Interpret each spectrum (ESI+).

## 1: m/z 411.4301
VERY STRONG (above 50% of base peak): m/z 88.113 [C5H14N+]
STRONG (15-50%): m/z 100.115, 324.320, 411.430 [precursor]
MEDIUM (4-15%): m/z 312.326 [C20H42NO+ (loss of C6H13N)], 324.345, 394.237, 394.292
What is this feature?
Best ion formula, uncertain: C26H55N2O+. (p = 0.72). Eluted at 4.4 min.
Chance of each structure for C26H55N2O [M]+: dimethyl-[3-(octadecanoylamino)propyl]-propylazanium, CCCCCCCCCCCCCCCCCC(=O)NCCC[N+](C)(C)CCC (11%); diethyl-methyl-[3-(octadecanoylamino)propyl]azanium, CCCCCCCCCCCCCCCCCC(=O)NCCC[N+](C)(CC)CC (9%); something else (80%)

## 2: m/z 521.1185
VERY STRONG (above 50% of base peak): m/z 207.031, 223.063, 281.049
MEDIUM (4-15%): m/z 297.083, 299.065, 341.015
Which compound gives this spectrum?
Likely siloxane background ion. (p = 0.95). Eluted at 4.4 min.

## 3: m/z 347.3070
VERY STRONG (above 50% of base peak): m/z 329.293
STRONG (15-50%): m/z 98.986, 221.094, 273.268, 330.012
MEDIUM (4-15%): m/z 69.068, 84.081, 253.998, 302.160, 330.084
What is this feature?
Best ion formula, uncertain: C22H39N2O+. This scan alone may not settle the call. Eluted at 3.2 min.

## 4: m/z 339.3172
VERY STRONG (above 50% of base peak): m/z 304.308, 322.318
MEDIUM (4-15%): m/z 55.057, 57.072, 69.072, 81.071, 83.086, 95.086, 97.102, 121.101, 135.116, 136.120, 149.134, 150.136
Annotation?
Small ions: 135.116 C10H15+, 121.101 C9H13+, 95.086 C7H11+, 83.086 C6H11+. Eluted at 4.5 min.

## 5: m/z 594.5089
VERY STRONG (above 50% of base peak): m/z 559.471 [C36H63O4+ (loss of H2O + NH3)], 577.482 [C36H65O5+ (loss of NH3)]
STRONG (15-50%): m/z 594.500
MEDIUM (4-15%): m/z 293.247 [C19H33O2+], 405.372 [C27H49O2+ (loss of C9H19NO3)], 419.382, 477.395 [C30H53O4+ (loss of C6H15NO)], 523.450 [C36H59O2+ (loss of H9NO3)], 541.462 [C36H61O3+ (loss of 2 H2O + NH3)]
What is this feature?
C36H68NO5+; most likely C36H64O5 as [M+NH4]+. No structure assigned. (p = 0.86). Eluted at 3.2 min.

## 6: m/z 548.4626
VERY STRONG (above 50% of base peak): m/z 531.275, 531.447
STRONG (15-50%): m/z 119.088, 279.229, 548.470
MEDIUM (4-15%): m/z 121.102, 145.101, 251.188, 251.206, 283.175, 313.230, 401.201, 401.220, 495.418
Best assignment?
Small ions: 145.101 C11H13+, 121.102 C9H13+. Eluted at 3.2 min.

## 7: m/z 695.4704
VERY STRONG (above 50% of base peak): m/z 219.175 [C15H23O+], 695.477 [precursor]
STRONG (15-50%): m/z 580.535, 678.444 [C40H60N3O6+ (loss of NH3)]
MEDIUM (4-15%): m/z 203.140 [C9H19N2O3+], 242.114 [C10H16N3O4+], 460.287 [C30H38NO3+], 489.176, 489.198, 678.478
WEAK (below 4%): m/z 622.375
Annotation?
Best ion formula, uncertain: C40H63N4O6+. (p = 0.67). Eluted at 4.1 min.

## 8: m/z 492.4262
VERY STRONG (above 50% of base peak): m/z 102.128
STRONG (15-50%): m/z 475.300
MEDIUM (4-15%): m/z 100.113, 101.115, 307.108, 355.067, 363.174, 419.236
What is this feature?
Small ions: 102.128 C6H16N+, 100.113 C6H14N+. Formula candidates: C27H58NO6+ 0.11. Eluted at 3.9 min.

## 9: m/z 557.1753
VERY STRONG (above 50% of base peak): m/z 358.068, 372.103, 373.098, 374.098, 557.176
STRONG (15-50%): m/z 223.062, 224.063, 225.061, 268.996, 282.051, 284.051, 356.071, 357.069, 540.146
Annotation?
Formula candidates: C19H33N4O13S+ 0.13. Eluted at 3.0 min.

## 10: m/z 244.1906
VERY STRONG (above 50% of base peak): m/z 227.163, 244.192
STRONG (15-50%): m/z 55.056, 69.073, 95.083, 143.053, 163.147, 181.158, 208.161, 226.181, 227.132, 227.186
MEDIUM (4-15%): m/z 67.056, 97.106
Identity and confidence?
Ion formula C13H26NO3+; adduct and structure open. This scan alone may not settle the call. Eluted at 3.3 min.

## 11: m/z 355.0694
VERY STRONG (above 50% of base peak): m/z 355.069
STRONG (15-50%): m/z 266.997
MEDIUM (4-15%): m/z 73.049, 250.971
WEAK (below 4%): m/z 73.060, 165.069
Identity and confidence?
Likely siloxane background ion. (p = 0.95). Eluted at 3.1 min.

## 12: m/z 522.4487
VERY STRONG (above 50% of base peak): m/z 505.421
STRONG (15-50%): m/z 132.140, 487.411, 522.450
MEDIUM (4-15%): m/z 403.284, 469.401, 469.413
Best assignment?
Mass differences fit NH3 to 505.421, H2O + NH3 to 487.411. Eluted at 3.3 min.

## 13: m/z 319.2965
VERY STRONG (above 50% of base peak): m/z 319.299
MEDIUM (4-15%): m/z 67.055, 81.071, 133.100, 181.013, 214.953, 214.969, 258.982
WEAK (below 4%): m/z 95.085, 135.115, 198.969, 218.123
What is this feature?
Small ions: 95.085 C7H11+, 81.071 C6H9+, 67.055 C5H7+. Eluted at 3.9 min.

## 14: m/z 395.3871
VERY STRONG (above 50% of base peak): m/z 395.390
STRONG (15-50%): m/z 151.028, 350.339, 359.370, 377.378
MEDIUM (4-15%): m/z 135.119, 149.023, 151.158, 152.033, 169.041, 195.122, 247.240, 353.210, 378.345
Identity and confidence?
Tentatively the lipid FA 26:1 (C26H50O2, [M+H]+). Eluted at 3.8 min.

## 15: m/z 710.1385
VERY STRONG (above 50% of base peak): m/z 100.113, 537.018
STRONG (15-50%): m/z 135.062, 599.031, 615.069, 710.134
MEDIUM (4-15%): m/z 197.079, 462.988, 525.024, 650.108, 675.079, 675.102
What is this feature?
Mass differences fit H2O + NH3 to 675.102. Small ions: 100.113 C6H14N+. Eluted at 3.9 min.

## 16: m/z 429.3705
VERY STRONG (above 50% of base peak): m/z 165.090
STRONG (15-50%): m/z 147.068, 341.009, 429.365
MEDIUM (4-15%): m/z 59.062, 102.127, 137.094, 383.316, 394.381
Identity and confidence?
Small ions: 102.127 C6H16N+. Formula candidates: C29H49O2+ 0.17. Eluted at 3.7 min.

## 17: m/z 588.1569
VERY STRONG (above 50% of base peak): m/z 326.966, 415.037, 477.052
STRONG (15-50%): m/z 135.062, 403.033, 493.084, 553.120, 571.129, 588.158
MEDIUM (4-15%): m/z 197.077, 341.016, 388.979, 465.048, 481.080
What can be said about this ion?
Mass differences fit NH3 to 571.129, H2O + NH3 to 553.120. Eluted at 3.8 min.

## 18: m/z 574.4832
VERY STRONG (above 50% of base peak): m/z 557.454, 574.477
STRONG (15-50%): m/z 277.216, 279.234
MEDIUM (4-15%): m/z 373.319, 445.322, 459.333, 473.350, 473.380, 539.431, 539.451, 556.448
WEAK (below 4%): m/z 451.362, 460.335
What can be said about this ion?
Mass differences fit NH3 to 557.454. Formula candidates: C36H64NO4+ 0.85. If right, neutral C36H60O4, [M+NH4]+. Under C36H64NO4+: main product ions: 557.454 C36H61O4+, 277.216 C18H29O2+. Eluted at 3.5 min.

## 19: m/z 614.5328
VERY STRONG (above 50% of base peak): m/z 281.248 [C18H33O2+], 317.268 [C18H37O4+], 579.502, 597.510 [C36H69O6+ (loss of NH3)]
STRONG (15-50%): m/z 263.235 [C18H31O+], 299.257 [C18H35O3+], 561.487 [C36H65O4+ (loss of 2 H2O + NH3)], 614.540 [precursor]
MEDIUM (4-15%): m/z 171.101 [C9H15O3+], 245.226 [C18H29+], 391.398, 419.374 [C24H51O5+ (loss of C12H21NO)], 525.464 [C36H61O2+ (loss of H11NO4)], 579.115
What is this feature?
C36H72NO6+; most likely C36H68O6 as [M+NH4]+. No structure assigned. (p = 0.88). Eluted at 3.2 min.

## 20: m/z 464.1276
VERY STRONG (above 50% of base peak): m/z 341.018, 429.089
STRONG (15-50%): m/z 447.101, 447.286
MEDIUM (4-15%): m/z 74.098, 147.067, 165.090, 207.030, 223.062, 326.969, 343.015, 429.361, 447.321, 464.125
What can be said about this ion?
Likely siloxane background ion. (p = 0.95). Eluted at 3.7 min.

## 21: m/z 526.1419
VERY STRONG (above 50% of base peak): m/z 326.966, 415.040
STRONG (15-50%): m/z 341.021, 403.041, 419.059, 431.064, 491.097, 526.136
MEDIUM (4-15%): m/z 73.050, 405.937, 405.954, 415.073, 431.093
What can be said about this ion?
Likely siloxane background ion. (p = 0.95). Eluted at 3.6 min.

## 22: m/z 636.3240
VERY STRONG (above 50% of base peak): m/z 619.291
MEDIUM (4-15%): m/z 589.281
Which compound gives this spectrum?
No annotation. Eluted at 4.3 min.

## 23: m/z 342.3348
VERY STRONG (above 50% of base peak): m/z 325.311 [C21H41O2+ (loss of NH3)]
STRONG (15-50%): m/z 180.977, 342.340 [precursor]
MEDIUM (4-15%): m/z 83.087, 85.102, 93.071 [C7H9+], 163.149, 199.167, 223.114, 227.204, 282.049, 325.204, 325.225, 325.344
Annotation?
Best ion formula, uncertain: C21H44NO2+. (p = 0.54). Eluted at 4.1 min.

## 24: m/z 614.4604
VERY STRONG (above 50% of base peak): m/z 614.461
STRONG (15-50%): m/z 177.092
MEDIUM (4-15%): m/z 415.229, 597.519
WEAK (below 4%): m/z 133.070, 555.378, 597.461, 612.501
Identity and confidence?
Formula candidates: C34H64NO8+ 0.23. Eluted at 3.9 min.

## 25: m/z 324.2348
VERY STRONG (above 50% of base peak): m/z 324.235 [precursor]
STRONG (15-50%): m/z 112.076 [C6H10NO+], 146.064 [C6H12NOS+ (loss of C13H22)]
MEDIUM (4-15%): m/z 289.196
WEAK (below 4%): m/z 69.070 [C5H9+], 69.082, 109.103, 123.116 [C9H15+], 223.105, 263.989, 279.107, 282.167, 307.173, 307.254
What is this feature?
Best ion formula, uncertain: C19H34NOS+. (p = 0.59). Eluted at 3.6 min.

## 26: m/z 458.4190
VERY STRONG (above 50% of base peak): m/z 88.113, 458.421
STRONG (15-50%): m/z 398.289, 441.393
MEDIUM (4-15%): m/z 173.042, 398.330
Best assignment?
Mass differences fit NH3 to 441.393. Small ions: 88.113 C5H14N+. Eluted at 4.2 min.

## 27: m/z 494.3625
VERY STRONG (above 50% of base peak): m/z 494.359 [precursor]
STRONG (15-50%): m/z 322.347 [C22H44N+ (loss of C3H9O6P)]
MEDIUM (4-15%): m/z 340.355 [C22H46NO+ (loss of C3H7O5P)], 434.293, 476.353
WEAK (below 4%): m/z 102.128 [C6H16N+], 103.131, 374.266, 420.314, 464.182, 476.331, 476.378, 478.050, 492.783
Which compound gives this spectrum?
Likely the lipid LPE O-20:1 (C25H52NO6P, [M+H]+). (p = 0.76). Eluted at 3.8 min.

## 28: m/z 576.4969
VERY STRONG (above 50% of base peak): m/z 279.229, 559.472 [C36H63O4+ (loss of NH3)], 576.494 [precursor]
STRONG (15-50%): m/z 541.454
MEDIUM (4-15%): m/z 375.320, 523.452 [C36H59O2+ (loss of 2 H2O + NH3)], 559.390
What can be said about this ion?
Best ion formula, uncertain: C36H66NO4+. The call may need more than this one scan. (p = 0.55). Eluted at 4.3 min.

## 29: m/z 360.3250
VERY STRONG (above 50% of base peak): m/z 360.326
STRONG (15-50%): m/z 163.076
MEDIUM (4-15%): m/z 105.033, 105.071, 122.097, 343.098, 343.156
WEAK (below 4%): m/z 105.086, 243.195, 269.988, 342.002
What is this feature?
Ion formula C24H42NO+; adduct and structure open. Eluted at 3.9 min.

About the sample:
Study organism: Homo sapiens
Study: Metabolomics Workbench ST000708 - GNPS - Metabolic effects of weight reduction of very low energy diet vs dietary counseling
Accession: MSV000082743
